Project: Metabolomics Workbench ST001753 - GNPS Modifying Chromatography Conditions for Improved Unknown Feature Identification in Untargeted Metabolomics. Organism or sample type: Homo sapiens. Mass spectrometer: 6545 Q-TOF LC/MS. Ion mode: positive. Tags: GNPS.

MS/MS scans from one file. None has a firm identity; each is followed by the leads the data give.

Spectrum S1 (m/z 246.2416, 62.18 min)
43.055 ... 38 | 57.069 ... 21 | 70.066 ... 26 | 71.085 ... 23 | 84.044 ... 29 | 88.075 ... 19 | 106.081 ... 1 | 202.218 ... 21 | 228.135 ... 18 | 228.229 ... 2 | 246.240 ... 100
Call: Ranked ion formulas (unconfirmed): C14H32NO2+ (score 0.83, explains 73%). Assuming C14H32NO2+: assigned ions: 88.075 C4H10NO+, 71.085 C5H11+, 70.066 C4H8N+, 57.069 C4H9+, 43.055 C3H7+.

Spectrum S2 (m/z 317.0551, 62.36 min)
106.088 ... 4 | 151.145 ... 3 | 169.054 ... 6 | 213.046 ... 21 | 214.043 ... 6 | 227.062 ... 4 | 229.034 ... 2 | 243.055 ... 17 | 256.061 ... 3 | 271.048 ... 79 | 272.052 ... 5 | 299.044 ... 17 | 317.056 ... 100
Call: Ranked ion formulas (unconfirmed): C15H10FN2O5+ (score 0.68, explains 76%). The first would be C15H9FN2O5 as [M+H]+. Assuming C15H10FN2O5+: assigned ions: 299.044 C15H8FN2O4+, 243.055 C13H8FN2O2+, 227.062 C13H8FN2O+, 213.046 C12H6FN2O+. Neutral losses: H2O to 299.044, C2H2O3 to 243.055.

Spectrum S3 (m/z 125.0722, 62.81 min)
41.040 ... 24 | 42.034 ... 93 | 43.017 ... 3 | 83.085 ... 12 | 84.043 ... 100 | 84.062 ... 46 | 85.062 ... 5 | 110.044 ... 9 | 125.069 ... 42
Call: Small ions: 42.034 C2H4N+.

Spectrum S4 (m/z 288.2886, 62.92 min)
45.045 ... 18 | 70.066 ... 6 (C4H8N+) | 71.085 ... 6 (C5H11+) | 88.075 ... 11 (C4H10NO+) | 106.086 ... 100 (C4H12NO2+ (loss of C13H26)) | 116.067 ... 14 | 158.111 ... 15 | 175.120 ... 6 | 227.185 ... 4 | 288.289 ... 53 (C17H38NO2+ (precursor))
Call: The ion is C17H38NO2+. Estimated probability 0.95.
Candidates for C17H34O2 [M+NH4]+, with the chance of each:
- 30% Methyl hexadecanoate, CCCCCCCCCCCCCCCC(=O)OC
- 12% FA 17:0, CCCCCCCCCCCCCCCCC(=O)O
- 58% other

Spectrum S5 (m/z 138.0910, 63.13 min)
79.050 ... 5 | 91.056 ... 7 | 93.071 ... 18 (C7H9+ (loss of CH3NO)) | 94.064 ... 15 (C6H8N+ (loss of C2H4O)) | 95.072 ... 29 | 96.082 ... 6 (C6H10N+ (loss of C2H2O)) | 110.095 ... 6 | 121.089 ... 74 (C8H11N+•) | 138.091 ... 100 (C8H12NO+ (precursor))
Call: Ion C8H12NO+, likely [M+H]+ of C8H11NO; structure open. Estimated probability 0.73.
Candidates, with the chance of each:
- 25% 2,4,6-Trimethylpyridine 1-oxide, Cc1cc(C)[n+]([O-])c(C)c1 as [M+H]+
- 13% 1-hydroxy-2,4,5-trimethylpyridin-1-ium, Cc1cc(C)[n+](O)cc1C as [M]+
- 9% 1-hydroxy-2,3,6-trimethylpyridin-1-ium, Cc1ccc(C)[n+](O)c1C as [M]+
- 7% 1-hydroxy-2,3,4-trimethylpyridin-1-ium, Cc1cc[n+](O)c(C)c1C as [M]+
- 4% 2,3,5-trimethyl-1-oxidopyridin-1-ium, Cc1cc(C)c(C)[n+]([O-])c1 as [M+H]+
- 42% other

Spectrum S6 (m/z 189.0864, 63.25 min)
56.050 ... 60 (C3H6N+ (loss of C4H7NO4)) | 58.064 ... 5 | 68.048 ... 7 | 74.063 ... 9 | 102.055 ... 100 (C4H8NO2+ (loss of C3H5NO2)) | 114.055 ... 4 | 116.068 ... 9 | 121.061 ... 4 | 130.077 ... 5 | 146.041 ... 8
Call: Tentatively 2-[3-(carboxymethyl)imidazolidin-1-yl]acetic acid, O=C(O)CN1CCN(CC(=O)O)C1 (C7H12N2O4, [M+H]+). Class: Carboxylic acids and derivatives. Estimated probability 0.60.
Candidates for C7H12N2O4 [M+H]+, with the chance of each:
- 60% 2-[3-(carboxymethyl)imidazolidin-1-yl]acetic acid, O=C(O)CN1CCN(CC(=O)O)C1
- 40% other

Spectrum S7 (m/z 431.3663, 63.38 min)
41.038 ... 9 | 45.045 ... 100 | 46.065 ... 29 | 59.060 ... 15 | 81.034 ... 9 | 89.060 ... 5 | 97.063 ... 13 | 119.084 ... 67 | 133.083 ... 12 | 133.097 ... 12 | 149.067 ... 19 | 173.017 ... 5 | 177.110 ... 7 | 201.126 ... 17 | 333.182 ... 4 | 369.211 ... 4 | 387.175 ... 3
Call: Small ions: 59.060 C2H7N2+, 46.065 C2H8N+, 41.038 C3H5+.

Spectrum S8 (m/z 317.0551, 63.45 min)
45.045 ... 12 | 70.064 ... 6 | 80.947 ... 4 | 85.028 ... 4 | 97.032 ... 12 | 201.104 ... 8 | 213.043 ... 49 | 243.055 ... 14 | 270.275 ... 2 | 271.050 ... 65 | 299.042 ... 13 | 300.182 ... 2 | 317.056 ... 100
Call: Neutral losses: CH2O2 to 271.050, C2H2O3 to 243.055. Small ions: 85.028 C4H5O2+, 70.064 C4H8N+.

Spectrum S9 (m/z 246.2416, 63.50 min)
45.034 ... 6 (C2H5O+) | 55.054 ... 28 (C4H7+ (loss of C10H25NO2)) | 57.070 ... 15 (C4H9+ (loss of C10H23NO2)) | 71.085 ... 20 (C5H11+ (loss of C9H21NO2)) | 82.074 ... 17 | 85.101 ... 14 (C6H13+ (loss of C8H19NO2)) | 88.074 ... 45 (C4H10NO+ (loss of C10H22O)) | 88.110 ... 3 | 102.089 ... 4 | 106.086 ... 6 (C4H12NO2+ (loss of C10H20)) | 124.084 ... 4 | 151.068 ... 3 | 152.143 ... 39 | 152.177 ... 2 | 155.048 ... 25 | 246.241 ... 100 (C14H32NO2+ (precursor))
Call: The ion is C14H32NO2+. Estimated probability 0.94.

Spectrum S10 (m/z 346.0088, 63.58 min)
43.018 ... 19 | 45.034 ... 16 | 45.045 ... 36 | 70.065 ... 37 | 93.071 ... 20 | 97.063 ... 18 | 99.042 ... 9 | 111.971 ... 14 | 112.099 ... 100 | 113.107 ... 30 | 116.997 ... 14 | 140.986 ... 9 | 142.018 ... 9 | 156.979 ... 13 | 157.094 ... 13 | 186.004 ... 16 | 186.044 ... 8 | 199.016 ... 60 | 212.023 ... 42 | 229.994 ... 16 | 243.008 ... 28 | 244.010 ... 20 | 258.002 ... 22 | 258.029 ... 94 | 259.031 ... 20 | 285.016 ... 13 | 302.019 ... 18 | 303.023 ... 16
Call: Neutral losses: CO2 to 302.019. Small ions: 113.107 C6H13N2+, 70.065 C4H8N+, 45.034 C2H5O+, 43.018 C2H3O+. Often a marker: 70.065 (proline immonium); isomers are possible.

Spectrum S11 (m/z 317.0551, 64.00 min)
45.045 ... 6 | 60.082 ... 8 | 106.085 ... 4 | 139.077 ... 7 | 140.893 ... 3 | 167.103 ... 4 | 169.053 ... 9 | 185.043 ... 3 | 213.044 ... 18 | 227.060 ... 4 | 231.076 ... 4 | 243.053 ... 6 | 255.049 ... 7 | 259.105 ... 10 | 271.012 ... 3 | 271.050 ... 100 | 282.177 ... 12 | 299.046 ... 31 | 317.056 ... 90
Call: Ranked ion formulas (unconfirmed): C10H13N4O6S+ (score 0.15, explains 68%). Neutral losses: H2O to 299.046, CH2O2 to 271.050.

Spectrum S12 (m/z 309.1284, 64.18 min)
44.026 ... 12 | 51.023 ... 16 (C4H3+) | 81.031 ... 5 | 84.046 ... 23 | 85.102 ... 11 (C6H13+) | 93.068 ... 12 | 97.028 ... 24 (C5H5O2+) | 97.046 ... 9 | 123.077 ... 17 (C3H11N2O3+ (loss of C8H10O5)) | 125.069 ... 6 | 130.049 ... 45 (C5H8NO3+ (loss of C6H13NO5)) | 131.049 ... 19 (C9H7O+ (loss of C2H14N2O7)) | 133.064 ... 14 (C9H9O+ (loss of C2H12N2O7)) | 142.048 ... 22 | 157.064 ... 8 | 162.050 ... 8 | 170.043 ... 12 | 176.066 ... 7 | 180.068 ... 6 | 208.062 ... 100 (C10H10NO4+ (loss of CH11NO4)) | 225.086 ... 54 (C10H13N2O4+ (loss of CH8O4)) | 226.065 ... 10 | 227.103 ... 16 (C10H15N2O4+ (loss of CH6O4)) | 238.069 ... 15 (C11H12NO5+ (loss of H9NO3)) | 245.112 ... 10 (C10H17N2O5+ (loss of CH2O2 + H2O)) | 255.095 ... 10 | 256.076 ... 6 | 273.106 ... 49 (C11H17N2O6+ (loss of 2 H2O))
Call: Tentatively NC(=O)CCC(NCC(=O)C(O)C(O)C(O)CO)C(=O)O or a related isomer (C11H20N2O8, [M+H]+). Class: Carboxylic acids and derivatives. Estimated probability 0.52.
Candidates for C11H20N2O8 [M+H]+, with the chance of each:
- 45% NC(=O)CCC(NCC(=O)C(O)C(O)C(O)CO)C(=O)O
- 3% NC(=O)CCC(NC(C=O)C(O)C(O)C(O)CO)C(=O)O (in silico)
- 52% other

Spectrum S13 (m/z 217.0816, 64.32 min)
56.048 ... 18 (C3H6N+ (loss of C5H7NO5)) | 68.047 ... 9 | 80.948 ... 23 | 102.055 ... 100 (C4H8NO2+ (loss of C4H5NO3)) | 171.110 ... 18 | 202.070 ... 9
Call: Ion C8H13N2O5+, likely [M+H]+ of C8H12N2O5; structure open. Class: Carboxylic acids and derivatives. Estimated probability 0.87.
Candidates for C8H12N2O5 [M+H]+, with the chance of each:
- 14% NCCC1NC(=O)COC(=O)COC1=O (in silico)
- 86% other

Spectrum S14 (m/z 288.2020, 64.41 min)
43.054 ... 10 (C3H7+) | 57.071 ... 16 (C4H9+) | 70.065 ... 42 (C4H8N+) | 71.086 ... 32 (C5H11+) | 72.081 ... 16 (C4H10N+) | 73.027 ... 12 | 82.966 ... 15 | 86.060 ... 12 (C4H8NO+) | 86.096 ... 72 (C5H12N+) | 89.882 ... 4 | 97.975 ... 4 | 99.016 ... 5 | 106.086 ... 59 (C4H12NO2+ (loss of C8H14N4O)) | 115.124 ... 27 | 116.070 ... 19 (C5H10NO2+ (loss of C7H16N4O)) | 118.934 ... 5 | 130.097 ... 13 (C5H12N3O+ (loss of C7H14N2O2)) | 141.064 ... 10 | 161.080 ... 7 | 175.116 ... 100 | 183.005 ... 5 | 183.146 ... 5 | 211.140 ... 14 | 253.167 ... 5 (C12H21N4O2+ (loss of H2O + NH3)) | 271.167 ... 5 | 288.203 ... 58 (C12H26N5O3+ (precursor))
Call: Ion formula probably C12H26N5O3+. Class: Carboxylic acids and derivatives. Estimated probability 0.58.

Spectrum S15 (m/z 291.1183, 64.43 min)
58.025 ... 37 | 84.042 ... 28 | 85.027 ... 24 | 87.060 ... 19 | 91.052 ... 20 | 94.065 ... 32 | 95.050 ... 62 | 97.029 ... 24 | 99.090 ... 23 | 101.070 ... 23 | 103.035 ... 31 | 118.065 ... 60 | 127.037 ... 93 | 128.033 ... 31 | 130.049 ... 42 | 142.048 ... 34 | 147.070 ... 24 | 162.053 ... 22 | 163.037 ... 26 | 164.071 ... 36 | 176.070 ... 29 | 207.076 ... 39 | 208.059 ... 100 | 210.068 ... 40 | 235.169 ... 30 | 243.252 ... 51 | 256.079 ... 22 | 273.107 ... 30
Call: Ion formula probably C11H19N2O7+. This spectrum alone may not be enough to confirm it.

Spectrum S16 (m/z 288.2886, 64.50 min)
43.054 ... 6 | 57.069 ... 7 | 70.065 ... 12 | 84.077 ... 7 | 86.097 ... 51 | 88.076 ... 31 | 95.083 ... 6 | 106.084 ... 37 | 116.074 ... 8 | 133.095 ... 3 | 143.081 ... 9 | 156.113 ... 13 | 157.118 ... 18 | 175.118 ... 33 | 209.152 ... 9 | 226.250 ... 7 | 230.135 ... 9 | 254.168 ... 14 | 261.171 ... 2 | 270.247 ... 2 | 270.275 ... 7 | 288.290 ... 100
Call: Ion formula probably C17H38NO2+.

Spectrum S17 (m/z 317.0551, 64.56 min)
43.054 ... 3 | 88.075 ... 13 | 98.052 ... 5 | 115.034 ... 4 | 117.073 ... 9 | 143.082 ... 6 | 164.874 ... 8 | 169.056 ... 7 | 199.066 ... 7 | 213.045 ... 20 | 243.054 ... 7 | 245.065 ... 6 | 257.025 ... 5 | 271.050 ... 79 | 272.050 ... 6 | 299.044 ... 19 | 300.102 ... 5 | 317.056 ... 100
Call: Ranked ion formulas (unconfirmed): C10H13N4O6S+ (score 0.18, explains 65%). Neutral losses: H2O to 299.044, CH2O2 to 271.050. Small ions: 88.075 C4H10NO+.

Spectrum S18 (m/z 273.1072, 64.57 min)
81.034 ... 11 (C5H5O+ (loss of C6H12N2O5)) | 84.046 ... 92 | 97.028 ... 84 (C5H5O2+ (loss of C6H12N2O4)) | 108.083 ... 24 | 111.045 ... 100 (C6H7O2+ (loss of C5H10N2O4)) | 111.086 ... 6 | 118.066 ... 54 (C8H8N+ (loss of C3H9NO6)) | 124.086 ... 44 | 130.052 ... 26 (C8H6N2+•) | 131.038 ... 18 | 135.053 ... 100 | 135.101 ... 7 | 135.117 ... 37 (C10H15+ (loss of CH2N2O6)) | 162.055 ... 27 (C9H8NO2+ (loss of C2H9NO4)) | 163.089 ... 42 | 179.080 ... 57 (C9H11N2O2+ (loss of C2H6O4)) | 180.068 ... 37 | 208.062 ... 76 | 208.115 ... 5 | 209.093 ... 32 (C10H13N2O3+ (loss of CH2O2 + H2O)) | 210.066 ... 21 | 227.102 ... 24 (C10H15N2O4+ (loss of CH2O2))
Call: Ion formula probably C11H17N2O6+. Estimated probability 0.64.

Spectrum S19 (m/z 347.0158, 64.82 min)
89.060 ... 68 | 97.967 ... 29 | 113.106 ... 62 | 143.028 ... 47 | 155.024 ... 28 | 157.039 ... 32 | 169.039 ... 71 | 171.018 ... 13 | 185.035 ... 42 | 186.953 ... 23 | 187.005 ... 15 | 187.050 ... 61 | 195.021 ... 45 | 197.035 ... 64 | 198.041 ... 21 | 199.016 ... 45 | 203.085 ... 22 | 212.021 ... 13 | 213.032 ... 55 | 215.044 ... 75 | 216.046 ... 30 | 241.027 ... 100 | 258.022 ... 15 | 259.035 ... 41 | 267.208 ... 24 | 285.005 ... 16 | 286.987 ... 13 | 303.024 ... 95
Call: Small ions: 113.106 C6H13N2+, 89.060 C4H9O2+. Often a marker: 89.060 (polyethylene glycol unit); isomers are possible.
